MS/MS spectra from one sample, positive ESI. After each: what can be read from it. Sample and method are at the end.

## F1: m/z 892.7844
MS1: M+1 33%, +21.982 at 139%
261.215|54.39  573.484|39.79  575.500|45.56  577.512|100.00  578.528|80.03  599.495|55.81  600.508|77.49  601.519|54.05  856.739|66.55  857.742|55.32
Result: Composition C55H104NO7+; not identified further. The selected precursor is its M+2 isotope peak. Elutes at 7.3 min. Collision energy 20.

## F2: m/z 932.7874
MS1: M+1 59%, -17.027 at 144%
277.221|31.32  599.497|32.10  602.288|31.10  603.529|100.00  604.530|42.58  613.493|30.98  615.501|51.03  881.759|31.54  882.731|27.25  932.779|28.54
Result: Tentative composition C57H106NO8+. Elutes at 7.2 min. Collision energy 20.

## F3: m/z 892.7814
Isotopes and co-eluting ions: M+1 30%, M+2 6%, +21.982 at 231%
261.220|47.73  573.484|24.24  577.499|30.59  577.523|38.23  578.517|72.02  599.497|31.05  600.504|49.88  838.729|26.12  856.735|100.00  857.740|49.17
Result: Composition C55H104NO7+; not identified further. Likely class: Glycerolipids. The selected precursor is its M+2 isotope peak. Elutes at 7.2 min. Collision energy 20.

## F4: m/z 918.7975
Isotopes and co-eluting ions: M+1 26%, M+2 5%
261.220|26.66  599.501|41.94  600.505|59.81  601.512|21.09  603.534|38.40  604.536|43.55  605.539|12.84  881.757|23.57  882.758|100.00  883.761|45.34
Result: Composition C57H106NO7+; not identified further. Likely class: Glycerolipids. The selected precursor is its M+2 isotope peak. Elutes at 7.3 min. Collision energy 20.

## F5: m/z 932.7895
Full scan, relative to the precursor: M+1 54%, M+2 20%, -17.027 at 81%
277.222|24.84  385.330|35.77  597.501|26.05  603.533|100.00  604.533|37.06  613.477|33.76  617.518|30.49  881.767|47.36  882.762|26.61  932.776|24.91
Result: Tentative composition C57H106NO8+. A better scan would help confirm this. Elutes at 7.2 min. Collision energy 20.
Annotated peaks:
  385.330 = C23H45O4+
  603.533 = C39H71O4+
  604.533 = C38H70NO4+
  617.518 = C39H69O5+

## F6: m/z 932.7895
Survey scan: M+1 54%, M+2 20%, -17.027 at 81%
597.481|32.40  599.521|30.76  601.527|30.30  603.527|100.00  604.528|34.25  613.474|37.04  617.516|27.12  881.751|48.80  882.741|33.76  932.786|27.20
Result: Tentative composition C57H106NO8+. A better scan would help confirm this. Elutes at 7.2 min. Collision energy 20.

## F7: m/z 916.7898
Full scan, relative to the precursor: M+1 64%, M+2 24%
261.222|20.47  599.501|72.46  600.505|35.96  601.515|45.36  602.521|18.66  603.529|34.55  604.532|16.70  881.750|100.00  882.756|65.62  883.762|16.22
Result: Composition C57H106NO7+; not identified further. Likely class: Glycerolipids. Elutes at 7.2 min. Collision energy 20.
Annotated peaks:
  261.222 = C18H29O+
  599.501 = C39H67O4+
  601.515 = C39H69O4+
  882.756 = C56H100NO6+ (CH6O lost)

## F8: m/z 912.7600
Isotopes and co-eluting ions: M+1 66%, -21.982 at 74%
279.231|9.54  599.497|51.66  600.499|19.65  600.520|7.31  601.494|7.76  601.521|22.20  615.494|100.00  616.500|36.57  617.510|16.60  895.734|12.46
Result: Tentative composition C57H102NO7+. Elutes at 7.3 min. Collision energy 20.
Annotated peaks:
  279.231 = C18H31O2+
  600.520 = C35H70NO6+
  601.521 = C39H69O4+
  615.494 = C39H67O5+
  617.510 = C39H69O5+
  895.734 = C57H99O7+ (NH3 lost)

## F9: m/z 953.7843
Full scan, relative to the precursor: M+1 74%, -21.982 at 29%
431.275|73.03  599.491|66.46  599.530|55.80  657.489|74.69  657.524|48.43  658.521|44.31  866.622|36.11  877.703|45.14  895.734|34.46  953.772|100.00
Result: Composition C59H105N2O7+; not identified further. Another ion of the same compound would help confirm this. Elutes at 7.2 min. Collision energy 20.
Annotated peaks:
  599.530 = C39H69NO3+•
  657.524 = C40H69N2O5+
  658.521 = C41H70O6+•
  895.734 = C57H99O7+ (C2H6N2 lost)

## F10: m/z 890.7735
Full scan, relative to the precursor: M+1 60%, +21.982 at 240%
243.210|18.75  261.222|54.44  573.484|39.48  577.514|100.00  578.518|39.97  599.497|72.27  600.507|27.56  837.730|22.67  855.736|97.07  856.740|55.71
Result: Composition C55H104NO7+; not identified further. Elutes at 7.2 min. Collision energy 20.
Annotated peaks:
  243.210 = C18H27+
  261.222 = C18H29O+
  573.484 = C37H65O4+
  600.507 = C39H68O4+•
  837.730 = C55H97O5+ (2 H2O + NH3 lost)
  856.740 = C54H98NO6+ (CH6O lost)

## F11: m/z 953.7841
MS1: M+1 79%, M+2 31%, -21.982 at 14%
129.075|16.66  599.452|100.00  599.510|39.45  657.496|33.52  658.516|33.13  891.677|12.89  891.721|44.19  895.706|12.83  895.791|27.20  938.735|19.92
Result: Tentative composition C59H105N2O7+. Another ion of the same compound would help confirm this. Elutes at 7.2 min. Collision energy 20.
Annotated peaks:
  599.452 = C37H61NO5+•
  657.496 = C40H67NO6+•
  658.516 = C41H70O6+•
  891.721 = C56H95N2O6+ (C3H10O lost)
  895.791 = C57H103N2O5+ (C2H2O2 lost)

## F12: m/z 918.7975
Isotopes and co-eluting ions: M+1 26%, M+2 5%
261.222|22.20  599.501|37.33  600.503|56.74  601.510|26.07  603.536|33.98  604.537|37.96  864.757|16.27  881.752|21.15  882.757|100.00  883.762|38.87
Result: Tentative composition C57H106NO7+. Likely class: Glycerolipids. The selected precursor is its M+2 isotope peak. Elutes at 7.2 min. Collision energy 20.

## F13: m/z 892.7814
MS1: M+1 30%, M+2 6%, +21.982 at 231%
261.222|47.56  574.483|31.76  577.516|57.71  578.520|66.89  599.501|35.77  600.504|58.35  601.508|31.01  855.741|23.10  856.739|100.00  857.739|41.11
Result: Composition C55H104NO7+; not identified further. Likely class: Glycerolipids. The selected precursor is its M+2 isotope peak. Elutes at 7.2 min. Collision energy 20.

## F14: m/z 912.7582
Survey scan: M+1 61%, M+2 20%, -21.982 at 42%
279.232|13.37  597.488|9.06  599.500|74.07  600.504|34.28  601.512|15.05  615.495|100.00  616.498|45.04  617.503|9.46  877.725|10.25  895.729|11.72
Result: Tentative composition C57H102NO7+. Elutes at 7.2 min. Collision energy 20.
Annotated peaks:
  279.232 = C18H31O2+
  597.488 = C39H65O4+
  599.500 = C39H67O4+
  615.495 = C39H67O5+
  877.725 = C57H97O6+ (H2O + NH3 lost)

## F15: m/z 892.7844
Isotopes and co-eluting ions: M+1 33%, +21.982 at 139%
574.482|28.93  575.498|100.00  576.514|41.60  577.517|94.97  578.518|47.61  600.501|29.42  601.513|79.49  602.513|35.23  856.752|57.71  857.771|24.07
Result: Composition C55H104NO7+; not identified further. The selected precursor is its M+2 isotope peak. Elutes at 7.3 min. Collision energy 20.

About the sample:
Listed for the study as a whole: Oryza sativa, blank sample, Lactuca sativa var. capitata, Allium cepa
Mass spectrometer: Waters Xevo G2 Q-Tof
Sample: organism: Cucurbita maxima; tissue: seed
Data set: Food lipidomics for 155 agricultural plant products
